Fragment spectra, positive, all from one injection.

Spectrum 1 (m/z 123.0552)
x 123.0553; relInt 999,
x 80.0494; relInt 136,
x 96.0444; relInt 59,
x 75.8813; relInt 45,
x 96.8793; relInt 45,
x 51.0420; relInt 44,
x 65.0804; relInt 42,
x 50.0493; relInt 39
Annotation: Tentatively Nicotinamide, NC(=O)c1cccnc1 (C6H6N2O, [M+H]+). Retention 7.7 min.

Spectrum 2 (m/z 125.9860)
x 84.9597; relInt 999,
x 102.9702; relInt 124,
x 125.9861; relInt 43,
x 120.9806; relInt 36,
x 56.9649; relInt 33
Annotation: Likely calcium adduct ion: CaC3H4NO2+. Retention 7.7 min.

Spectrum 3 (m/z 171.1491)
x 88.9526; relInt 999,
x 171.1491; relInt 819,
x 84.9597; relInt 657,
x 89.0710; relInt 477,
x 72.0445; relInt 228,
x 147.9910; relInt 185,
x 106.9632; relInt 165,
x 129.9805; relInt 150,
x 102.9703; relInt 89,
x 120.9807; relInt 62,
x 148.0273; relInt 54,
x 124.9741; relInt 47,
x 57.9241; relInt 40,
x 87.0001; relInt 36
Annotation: Ion formula probably C9H19N2O+. This spectrum alone may not be enough to confirm it. Much of the strong signal is not assigned to this ion. Retention 7.7 min.

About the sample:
Source: Komagataella phaffii
Acquired on: Q Exactive HF
Method: HILIC BEH Amide, positive mode, ddMS2, Q Exactive HF
Carbon isotope: 12C (unlabelled)
Title: Komagataella phaffii metabolites BEH Amide 10mM HCOONH4 15min
